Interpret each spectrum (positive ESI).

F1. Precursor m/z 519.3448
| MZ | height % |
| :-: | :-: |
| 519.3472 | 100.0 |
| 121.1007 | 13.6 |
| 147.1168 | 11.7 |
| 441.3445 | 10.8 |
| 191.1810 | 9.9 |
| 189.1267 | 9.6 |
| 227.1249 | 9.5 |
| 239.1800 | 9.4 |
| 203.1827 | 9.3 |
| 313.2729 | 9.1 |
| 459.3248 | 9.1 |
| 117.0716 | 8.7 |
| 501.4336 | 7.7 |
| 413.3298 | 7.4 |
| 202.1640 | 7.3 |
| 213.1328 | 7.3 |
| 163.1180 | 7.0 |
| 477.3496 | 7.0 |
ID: The ion is C32H48NaO4+. This ion alone may not settle the call. RT = 469 s

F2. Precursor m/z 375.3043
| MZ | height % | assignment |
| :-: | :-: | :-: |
| 375.3038 | 100.0 | precursor |
| 249.1635 | 90.1 | C19H21+ |
| 250.1718 | 82.9 | C19H22+• |
| 235.1478 | 65.5 | C18H19+ |
| 251.1783 | 64.0 | C19H23+ |
| 209.1325 | 50.2 | C16H17+ |
| 223.1490 | 37.1 | C17H19+ |
| 195.1180 | 29.7 |  |
| 234.1385 | 26.6 |  |
| 157.1017 | 25.9 | C12H13+ |
| 208.1262 | 24.3 |  |
| 211.1475 | 21.7 | C16H19+ |
| 236.1544 | 20.2 |  |
| 222.1405 | 17.1 | C17H18+• |
| 221.1319 | 17.0 | C17H17+ |
| 197.1318 | 12.1 | C15H17+ |
| 207.1172 | 11.7 | C16H15+ |
| 183.1182 | 10.1 |  |
ID: Tentative composition C28H39+. This ion alone may not settle the call. RT = 477 s

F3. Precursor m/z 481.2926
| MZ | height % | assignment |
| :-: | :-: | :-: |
| 481.2916 | 100.0 | precursor |
| 355.2229 | 56.9 | C21H32NaO3+ |
| 356.2280 | 13.7 |  |
| 479.3488 | 2.3 |  |
| 373.2319 | 1.8 |  |
| 396.2503 | 1.2 |  |
ID: C28H42NaO5+; most likely C28H42O5 as [M+Na]+. No structure assigned. RT = 437 s.
Structure candidates for C28H42O5 [M+Na]+, most likely first: Chaxine B, CC(C)C(C)C=CC(C)C1CCC2C(=CC(=O)OC3(C)CCC(O)CC3=O)C(=O)CCC21C (30%); CC(C)C(C)C=CC(C)C1CCC2C(=CC(=O)OC3CCC(C)(O)C(=O)C3)C(=O)CCC21C (5%); none of these (65%)

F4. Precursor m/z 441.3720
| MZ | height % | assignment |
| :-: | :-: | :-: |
| 137.1330 | 100.0 | C10H17+ |
| 175.1479 | 62.7 | C13H19+ |
| 121.1004 | 44.3 | C9H13+ |
| 135.1162 | 38.5 | C10H15+ |
| 133.1007 | 34.9 | C10H13+ |
| 189.1661 | 34.3 |  |
| 161.1318 | 34.1 | C12H17+ |
| 147.1196 | 32.6 |  |
| 441.3683 | 32.0 | precursor |
| 159.1171 | 31.5 | C12H15+ |
| 215.1808 | 30.2 |  |
| 95.0861 | 30.0 | C7H11+ |
| 217.1937 | 29.7 |  |
| 201.1608 | 28.1 |  |
| 187.1491 | 26.6 |  |
| 191.1791 | 26.5 | C14H23+ |
| 149.1315 | 22.2 | C11H17+ |
| 203.1801 | 22.2 | C15H23+ |
ID: C30H49O2+; most likely C30H48O2 as [M+H]+. No structure assigned. RT = 449 s.
Structure candidates for C30H48O2 [M+H]+, most likely first: Soyaspongenol C, CC1(C)C=CC2(C)CCC3(C)C(=CCC4C5(C)CCC(O)C(C)(CO)C5CCC43C)C2C1 (24%); Betulinaldehyde, C=C(C)C1CCC2(C=O)CCC3(C)C(CCC4C5(C)CCC(O)C(C)(C)C5CCC43C)C12 (8%); 22-Hydoxy-2-hopen-1-one, CC(C)(O)C1CCC2(C)C1CCC1(C)C2CCC2C3(C)C(=O)C=CC(C)(C)C3CCC21C (8%); none of these (60%)

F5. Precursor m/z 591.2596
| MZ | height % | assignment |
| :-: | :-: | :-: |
| 531.2382 | 100.0 | C33H31N4O3+ (loss of C2H4O2) |
| 591.2592 | 62.8 | precursor |
| 532.2427 | 38.7 |  |
| 533.2471 | 15.9 |  |
| 487.2465 | 4.3 |  |
| 534.2560 | 3.1 |  |
| 472.2224 | 2.4 |  |
| 503.2410 | 2.2 |  |
| 519.2391 | 2.0 |  |
ID: Tentative composition C35H35N4O5+. This scan alone may not settle the call. RT = 466 s

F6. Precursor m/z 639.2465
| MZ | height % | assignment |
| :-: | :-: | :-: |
| 639.2481 | 100.0 | precursor |
| 552.2365 | 40.0 | C34H34NO6+ (loss of CHN3O2) |
| 467.1969 | 36.6 | C29H27N2O4+ |
| 507.2051 | 29.0 | C32H29NO5+• |
| 579.2353 | 27.3 | C34H33N3O6+• |
| 621.2338 | 25.8 | C35H33N4O7+ (loss of H2O) |
| 636.2944 | 23.1 |  |
| 622.2449 | 17.0 | C35H34N4O7+• |
| 535.2371 | 15.6 | C34H33NO5+• |
| 187.1158 | 14.2 |  |
| 637.2792 | 13.2 |  |
| 553.2365 | 13.1 |  |
| 203.1783 | 12.8 | C15H23+ |
| 161.1305 | 12.4 |  |
| 637.4338 | 11.7 |  |
| 107.0865 | 11.1 |  |
| 495.2049 | 11.1 |  |
| 636.3748 | 11.1 |  |
ID: Tentative composition C35H35N4O8+. This scan alone may not settle the call. RT = 450 s

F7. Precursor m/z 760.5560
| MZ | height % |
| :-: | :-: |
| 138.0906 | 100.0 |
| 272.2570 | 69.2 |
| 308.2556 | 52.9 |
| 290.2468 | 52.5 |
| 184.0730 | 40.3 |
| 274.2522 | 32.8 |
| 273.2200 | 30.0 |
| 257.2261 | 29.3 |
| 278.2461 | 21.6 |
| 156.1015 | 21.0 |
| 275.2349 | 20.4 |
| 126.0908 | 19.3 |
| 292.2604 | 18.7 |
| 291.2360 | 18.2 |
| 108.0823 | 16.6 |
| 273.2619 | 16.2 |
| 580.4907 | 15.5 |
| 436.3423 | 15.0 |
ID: Mass differences fit C6H12O6 to 580.4907. RT = 475 s

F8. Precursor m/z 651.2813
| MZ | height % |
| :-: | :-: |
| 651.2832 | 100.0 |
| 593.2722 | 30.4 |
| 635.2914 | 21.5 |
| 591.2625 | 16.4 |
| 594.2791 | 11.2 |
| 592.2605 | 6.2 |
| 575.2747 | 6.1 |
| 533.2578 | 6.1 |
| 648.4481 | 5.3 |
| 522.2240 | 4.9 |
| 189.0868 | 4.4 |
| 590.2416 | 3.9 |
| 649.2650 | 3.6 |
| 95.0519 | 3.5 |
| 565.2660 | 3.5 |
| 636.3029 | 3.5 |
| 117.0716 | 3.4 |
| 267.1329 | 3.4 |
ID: Mass differences fit C2H4O2 to 591.2625. RT = 456 s

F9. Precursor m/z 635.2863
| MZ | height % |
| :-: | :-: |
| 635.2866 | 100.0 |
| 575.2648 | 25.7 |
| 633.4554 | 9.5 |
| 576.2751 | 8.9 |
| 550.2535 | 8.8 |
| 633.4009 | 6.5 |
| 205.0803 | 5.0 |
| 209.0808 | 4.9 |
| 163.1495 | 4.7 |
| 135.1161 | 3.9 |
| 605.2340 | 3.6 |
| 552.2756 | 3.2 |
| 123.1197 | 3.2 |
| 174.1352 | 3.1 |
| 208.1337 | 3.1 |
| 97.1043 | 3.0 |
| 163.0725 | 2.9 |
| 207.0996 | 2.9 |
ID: Tentative composition C37H39N4O6+. RT = 476 s

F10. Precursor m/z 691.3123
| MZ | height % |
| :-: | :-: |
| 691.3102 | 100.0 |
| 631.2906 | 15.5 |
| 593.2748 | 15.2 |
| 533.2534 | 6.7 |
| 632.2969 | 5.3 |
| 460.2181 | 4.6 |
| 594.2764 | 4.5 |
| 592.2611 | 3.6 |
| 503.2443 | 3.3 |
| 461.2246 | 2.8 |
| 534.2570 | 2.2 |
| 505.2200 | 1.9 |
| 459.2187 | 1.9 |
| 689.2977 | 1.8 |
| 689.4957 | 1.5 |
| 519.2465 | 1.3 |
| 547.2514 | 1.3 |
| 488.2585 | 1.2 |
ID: Mass differences fit C2H4O2 to 631.2906. RT = 467 s

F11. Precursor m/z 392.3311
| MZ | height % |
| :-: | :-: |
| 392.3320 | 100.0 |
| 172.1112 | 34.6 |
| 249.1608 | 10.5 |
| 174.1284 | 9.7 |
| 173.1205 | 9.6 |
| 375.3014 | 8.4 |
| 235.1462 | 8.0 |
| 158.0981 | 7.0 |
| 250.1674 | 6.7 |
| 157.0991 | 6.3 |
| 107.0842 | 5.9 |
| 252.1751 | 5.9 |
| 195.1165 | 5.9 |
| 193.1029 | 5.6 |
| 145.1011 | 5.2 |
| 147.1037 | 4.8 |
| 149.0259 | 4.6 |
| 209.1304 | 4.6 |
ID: Low-mass fragments fit 174.1284 C12H16N+, 172.1112 C12H14N+, 145.1011 C11H13+. RT = 447 s

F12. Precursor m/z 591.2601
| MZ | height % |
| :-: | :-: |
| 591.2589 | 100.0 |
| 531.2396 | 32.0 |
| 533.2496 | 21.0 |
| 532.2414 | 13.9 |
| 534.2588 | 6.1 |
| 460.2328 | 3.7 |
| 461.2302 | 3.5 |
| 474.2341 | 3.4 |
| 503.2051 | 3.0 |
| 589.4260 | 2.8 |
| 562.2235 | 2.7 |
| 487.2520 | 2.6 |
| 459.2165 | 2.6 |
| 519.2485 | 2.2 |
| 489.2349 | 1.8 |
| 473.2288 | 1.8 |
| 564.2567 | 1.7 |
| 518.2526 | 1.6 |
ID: Tentative composition C35H35N4O5+. This scan alone may not settle the call. RT = 467 s

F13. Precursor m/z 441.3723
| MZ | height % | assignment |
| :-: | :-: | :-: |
| 219.1737 | 100.0 | C15H23O+ |
| 137.1323 | 29.7 | C10H17+ |
| 177.1633 | 27.9 | C13H21+ |
| 175.1482 | 20.6 | C13H19+ |
| 220.1774 | 17.6 |  |
| 123.1178 | 17.5 |  |
| 203.1784 | 17.3 | C15H23+ |
| 95.0847 | 13.6 | C7H11+ |
| 135.1164 | 13.6 | C10H15+ |
| 161.1332 | 13.1 | C12H17+ |
| 217.1986 | 13.0 |  |
| 107.0879 | 12.4 |  |
| 187.1461 | 11.9 |  |
| 149.1302 | 11.8 |  |
| 147.1162 | 11.3 | C11H15+ |
| 189.1657 | 11.1 |  |
| 441.3687 | 11.1 | precursor |
| 173.1314 | 10.4 | C13H17+ |
ID: C30H49O2+; most likely C30H48O2 as [M+H]+. No structure assigned. This scan alone may not settle the call. RT = 466 s.
Structure candidates for C30H48O2 [M+H]+, most likely first: Soyaspongenol C, CC1(C)C=CC2(C)CCC3(C)C(=CCC4C5(C)CCC(O)C(C)(CO)C5CCC43C)C2C1 (16%); CC1(C)CCC2(C)CCC3(C)C(=CC=C4C5(C)CC(O)C(O)C(C)(C)C5CCC43C)C2C1 (4%); none of these (80%)

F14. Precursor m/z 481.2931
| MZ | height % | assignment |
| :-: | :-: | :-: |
| 481.2902 | 100.0 | precursor |
| 355.2234 | 51.8 | C21H32NaO3+ |
| 356.2247 | 15.2 |  |
| 479.3529 | 4.9 |  |
| 124.0859 | 3.6 |  |
| 147.1234 | 3.6 |  |
| 396.2476 | 3.3 |  |
| 193.1283 | 2.6 |  |
| 215.1811 | 2.5 |  |
| 135.1096 | 2.5 |  |
| 138.0911 | 2.4 |  |
| 262.2541 | 2.4 |  |
| 270.1891 | 2.3 |  |
| 227.0367 | 2.3 |  |
| 201.1676 | 2.3 |  |
| 238.1689 | 2.2 |  |
| 357.2306 | 2.2 |  |
| 109.0655 | 2.2 | C7H9O+ |
ID: C28H42NaO5+; most likely C28H42O5 as [M+Na]+. No structure assigned. This scan alone may not settle the call. RT = 440 s.
Structure candidates for C28H42O5 [M+Na]+, most likely first: Chaxine B, CC(C)C(C)C=CC(C)C1CCC2C(=CC(=O)OC3(C)CCC(O)CC3=O)C(=O)CCC21C (29%); CC(C)C(C)C=CC(C)C1CCC2C(=CC(=O)OC3CCC(C)(O)C(=O)C3)C(=O)CCC21C (4%); none of these (67%)

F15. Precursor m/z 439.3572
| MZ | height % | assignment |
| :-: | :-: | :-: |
| 219.1743 | 100.0 | C15H23O+ |
| 177.1640 | 38.6 | C13H21+ |
| 220.1784 | 14.8 |  |
| 175.1479 | 11.3 | C13H19+ |
| 201.1642 | 9.9 | C15H21+ |
| 439.3543 | 5.7 |  |
| 215.1809 | 5.6 |  |
| 203.1792 | 5.2 | C15H23+ |
| 161.1330 | 4.9 | C12H17+ |
| 159.1179 | 4.2 |  |
| 233.1897 | 4.0 |  |
| 149.1325 | 3.9 |  |
| 189.1655 | 3.7 |  |
| 178.1679 | 3.6 |  |
| 119.0852 | 3.4 |  |
| 133.1006 | 2.9 |  |
| 423.3301 | 2.8 |  |
| 105.0714 | 2.8 |  |
ID: C30H47O2+; most likely C30H46O2 as [M+H]+. No structure assigned. RT = 472 s

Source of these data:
Source: Atta texana
MS platform: maXis
Material: fungus garden
Setting: fungus garden layer B
Method: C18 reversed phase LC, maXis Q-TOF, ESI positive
Extract: dichloromethane-methanol (2:1)
Project: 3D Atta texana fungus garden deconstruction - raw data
Keywords: Atta texana, Fungus-growing Atta texana
